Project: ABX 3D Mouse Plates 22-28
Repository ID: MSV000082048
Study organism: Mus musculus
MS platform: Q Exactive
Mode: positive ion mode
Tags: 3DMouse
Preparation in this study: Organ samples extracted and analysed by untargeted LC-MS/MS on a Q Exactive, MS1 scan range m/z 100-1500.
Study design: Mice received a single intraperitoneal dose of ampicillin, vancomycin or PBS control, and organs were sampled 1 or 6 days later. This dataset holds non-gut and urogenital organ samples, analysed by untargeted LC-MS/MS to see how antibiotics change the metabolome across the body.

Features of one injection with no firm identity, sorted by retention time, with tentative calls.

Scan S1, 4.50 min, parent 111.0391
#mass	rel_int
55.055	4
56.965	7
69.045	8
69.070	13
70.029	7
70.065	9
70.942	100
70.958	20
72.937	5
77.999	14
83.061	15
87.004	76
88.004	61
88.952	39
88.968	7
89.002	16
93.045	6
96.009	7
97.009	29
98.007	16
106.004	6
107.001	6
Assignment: No formula scored well. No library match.

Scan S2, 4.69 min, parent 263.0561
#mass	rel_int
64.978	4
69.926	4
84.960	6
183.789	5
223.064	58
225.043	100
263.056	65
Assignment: Likely siloxane background ion.

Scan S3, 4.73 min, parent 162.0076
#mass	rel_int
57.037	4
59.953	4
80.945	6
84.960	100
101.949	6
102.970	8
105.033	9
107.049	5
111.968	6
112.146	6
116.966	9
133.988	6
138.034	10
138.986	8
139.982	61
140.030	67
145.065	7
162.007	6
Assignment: Likely inorganic or metal-containing ion.

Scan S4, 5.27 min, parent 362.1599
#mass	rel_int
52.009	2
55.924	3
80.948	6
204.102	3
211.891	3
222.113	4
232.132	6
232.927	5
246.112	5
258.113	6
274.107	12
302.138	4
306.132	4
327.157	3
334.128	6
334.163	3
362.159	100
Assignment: Precursor loses C2H4 to 334.128, C2H4O2 to 302.138. Ranked ion formulas (unconfirmed): C19H24NO6+ (score 0.74, explains 67%). Assuming C19H24NO6+: fragments: 334.163 C18H24NO5+, 334.128 C17H20NO6+, 306.132 C16H20NO5+, 302.138 C17H20NO4+, 274.107 C15H16NO4+, 258.113 C15H16NO3+, 246.112 C14H16NO3+, 232.132 C14H18NO2+, 222.113 C12H16NO3+, 204.102 C12H14NO2+. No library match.

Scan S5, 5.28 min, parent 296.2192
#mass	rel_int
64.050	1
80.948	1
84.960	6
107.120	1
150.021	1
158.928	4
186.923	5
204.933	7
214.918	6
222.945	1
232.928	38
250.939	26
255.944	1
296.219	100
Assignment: Likely inorganic or metal-containing ion.

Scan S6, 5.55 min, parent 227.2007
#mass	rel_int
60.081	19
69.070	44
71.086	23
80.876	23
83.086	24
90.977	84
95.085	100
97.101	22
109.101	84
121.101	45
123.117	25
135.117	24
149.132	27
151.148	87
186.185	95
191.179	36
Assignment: Ion C14H27O2+, likely [M+H]+ of C14H26O2; structure open.
Annotated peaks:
69.070 = C5H9+ (C9H18O2 lost)
71.086 = C5H11+ (C9H16O2 lost)
83.086 = C6H11+ (C8H16O2 lost)
95.085 = C7H11+ (C7H16O2 lost)
97.101 = C7H13+ (C7H14O2 lost)
109.101 = C8H13+ (C6H14O2 lost)
121.101 = C9H13+ (C5H14O2 lost)
123.117 = C9H15+ (C5H12O2 lost)
149.132 = C11H17+ (C3H10O2 lost)
151.148 = C11H19+ (C3H8O2 lost)
191.179 = C14H23+ (2 H2O lost)

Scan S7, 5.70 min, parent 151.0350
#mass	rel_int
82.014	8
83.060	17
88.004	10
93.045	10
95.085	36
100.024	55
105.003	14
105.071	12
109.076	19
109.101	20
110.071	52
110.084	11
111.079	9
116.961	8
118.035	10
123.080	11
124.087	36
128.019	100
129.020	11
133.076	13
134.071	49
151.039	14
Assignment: No formula scored well. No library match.

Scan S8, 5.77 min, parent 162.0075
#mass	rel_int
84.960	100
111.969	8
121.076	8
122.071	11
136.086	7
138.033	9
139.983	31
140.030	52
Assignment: Likely inorganic or metal-containing ion.

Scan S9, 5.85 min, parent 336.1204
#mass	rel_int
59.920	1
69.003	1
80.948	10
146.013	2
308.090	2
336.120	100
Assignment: Ion formula probably C18H19NNaO4+.

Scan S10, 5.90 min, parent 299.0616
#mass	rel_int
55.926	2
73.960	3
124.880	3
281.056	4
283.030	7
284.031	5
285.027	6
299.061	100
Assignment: Likely metal adduct ion.

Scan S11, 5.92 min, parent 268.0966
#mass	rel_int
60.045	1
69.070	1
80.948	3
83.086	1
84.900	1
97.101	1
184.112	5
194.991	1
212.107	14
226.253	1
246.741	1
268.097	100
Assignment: Ion formula C16H14NO3+; adduct and structure open. Class: Coumarins and derivatives.
Structure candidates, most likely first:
Coumarin 343, O=C(O)c1cc2cc3c4c(c2oc1=O)CCCN4CCC3 as [M+H-H2O]+ (0.30)
Cc1cc(=O)oc2c1c(=O)n1c3c(cccc23)CCC1 as [M+H]+ (0.04)
not listed (0.66)
Annotated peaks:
60.045 = C2H6NO+
184.112 = C13H14N+ (C3O3 lost)
212.107 = C14H14NO+ (C2O2 lost)
268.097 = C16H14NO3+ (precursor)

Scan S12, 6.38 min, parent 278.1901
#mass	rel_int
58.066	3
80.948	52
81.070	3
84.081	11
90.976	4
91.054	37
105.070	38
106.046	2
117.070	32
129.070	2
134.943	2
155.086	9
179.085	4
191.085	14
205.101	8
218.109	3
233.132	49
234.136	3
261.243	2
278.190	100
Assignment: Ion formula C20H24N+; adduct and structure open. Class: Dibenzocycloheptenes.
Annotated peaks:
58.066 = C3H8N+
81.070 = C6H9+ (C14H15N lost)
84.081 = C5H10N+ (C15H14 lost)
91.054 = C7H7+ (C13H17N lost)
105.070 = C8H9+ (C12H15N lost)
117.070 = C9H9+ (C11H15N lost)
129.070 = C10H9+ (C10H15N lost)
155.086 = C12H11+ (C8H13N lost)
179.085 = C14H11+ (C6H13N lost)
191.085 = C15H11+ (C5H13N lost)
205.101 = C16H13+ (C4H11N lost)
233.132 = C18H17+ (C2H7N lost)
278.190 = C20H24N+ (precursor)

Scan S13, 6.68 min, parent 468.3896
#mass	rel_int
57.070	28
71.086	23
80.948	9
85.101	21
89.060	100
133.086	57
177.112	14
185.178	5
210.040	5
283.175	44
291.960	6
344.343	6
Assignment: [M+NH4]+ of C24H50O7; a weak lead is Hexaethylene glycol monododecyl ether, CCCCCCCCCCCCOCCOCCOCCOCCOCCOCCO or something close to it. Class: Organooxygen compounds.
Structure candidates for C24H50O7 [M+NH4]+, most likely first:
Hexaethylene glycol monododecyl ether, CCCCCCCCCCCCOCCOCCOCCOCCOCCOCCO (0.33)
not listed (0.67)
Annotated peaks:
57.070 = C4H9+
71.086 = C5H11+
85.101 = C6H13+
283.175 = C12H27O7+ (C12H27N lost)

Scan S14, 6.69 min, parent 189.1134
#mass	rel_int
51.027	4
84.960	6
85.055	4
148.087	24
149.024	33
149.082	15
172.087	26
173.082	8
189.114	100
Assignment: Ion formula C10H13N4+; adduct and structure open.
Annotated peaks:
148.087 = C8H10N3+ (C2H3N lost)
149.082 = C7H9N4+ (C3H4 lost)
172.087 = C10H10N3+ (NH3 lost)
173.082 = C9H9N4+ (CH4 lost)
189.114 = C10H13N4+ (precursor)

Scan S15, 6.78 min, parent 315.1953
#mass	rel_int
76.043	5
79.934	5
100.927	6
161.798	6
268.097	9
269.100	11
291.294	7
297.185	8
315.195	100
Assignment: Ion formula probably C20H27O3+.

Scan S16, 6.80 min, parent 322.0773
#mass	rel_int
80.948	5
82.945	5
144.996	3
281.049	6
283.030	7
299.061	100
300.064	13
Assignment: Likely siloxane background ion.

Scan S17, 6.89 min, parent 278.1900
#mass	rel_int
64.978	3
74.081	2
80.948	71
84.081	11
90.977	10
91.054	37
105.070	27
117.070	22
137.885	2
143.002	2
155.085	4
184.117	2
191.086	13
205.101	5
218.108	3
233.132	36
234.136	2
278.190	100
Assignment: Ion formula C20H24N+; adduct and structure open.
Annotated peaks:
84.081 = C5H10N+ (C15H14 lost)
91.054 = C7H7+ (C13H17N lost)
105.070 = C8H9+ (C12H15N lost)
117.070 = C9H9+ (C11H15N lost)
155.085 = C12H11+ (C8H13N lost)
191.086 = C15H11+ (C5H13N lost)
205.101 = C16H13+ (C4H11N lost)
233.132 = C18H17+ (C2H7N lost)
278.190 = C20H24N+ (precursor)

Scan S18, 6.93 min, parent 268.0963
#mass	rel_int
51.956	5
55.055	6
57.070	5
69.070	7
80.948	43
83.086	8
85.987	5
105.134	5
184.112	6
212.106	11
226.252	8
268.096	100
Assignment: Low-mass fragments fit 83.086 C6H11+, 69.070 C5H9+, 57.070 C4H9+, 55.055 C4H7+. No formula scored well. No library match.

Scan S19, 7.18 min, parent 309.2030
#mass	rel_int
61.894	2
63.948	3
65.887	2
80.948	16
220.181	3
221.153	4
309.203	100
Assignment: Ion formula probably C16H30NaO4+.

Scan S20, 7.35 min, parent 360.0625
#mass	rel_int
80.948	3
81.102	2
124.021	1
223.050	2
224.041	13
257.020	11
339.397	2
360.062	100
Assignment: Ion formula probably C20H14N3S2+.
Annotated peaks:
124.021 = C6H6NS+
224.041 = C13H8N2S+•
257.020 = C13H9N2S2+ (C7H5N lost)
360.062 = C20H14N3S2+ (precursor)

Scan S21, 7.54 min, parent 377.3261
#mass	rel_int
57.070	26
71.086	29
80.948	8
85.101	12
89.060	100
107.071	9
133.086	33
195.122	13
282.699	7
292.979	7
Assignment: [M+H]+ of C21H44O5; a weak lead is 2-[2-[2-(2-tridecoxyethoxy)ethoxy]ethoxy]ethanol, CCCCCCCCCCCCCOCCOCCOCCOCCO or something close to it.
Structure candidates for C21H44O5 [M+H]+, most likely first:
2-[2-[2-(2-tridecoxyethoxy)ethoxy]ethoxy]ethanol, CCCCCCCCCCCCCOCCOCCOCCOCCO (0.58)
not listed (0.42)
Annotated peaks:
57.070 = C4H9+
71.086 = C5H11+
85.101 = C6H13+
107.071 = C4H11O3+
195.122 = C8H19O5+ (C13H26 lost)

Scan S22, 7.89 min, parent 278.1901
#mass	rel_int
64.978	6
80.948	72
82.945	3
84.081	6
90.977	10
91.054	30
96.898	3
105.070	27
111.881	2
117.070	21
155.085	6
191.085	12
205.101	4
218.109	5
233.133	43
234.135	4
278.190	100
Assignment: Ion formula C20H24N+; adduct and structure open. Class: Dibenzocycloheptenes.
Annotated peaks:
84.081 = C5H10N+ (C15H14 lost)
91.054 = C7H7+ (C13H17N lost)
105.070 = C8H9+ (C12H15N lost)
117.070 = C9H9+ (C11H15N lost)
155.085 = C12H11+ (C8H13N lost)
191.085 = C15H11+ (C5H13N lost)
205.101 = C16H13+ (C4H11N lost)
233.133 = C18H17+ (C2H7N lost)
278.190 = C20H24N+ (precursor)
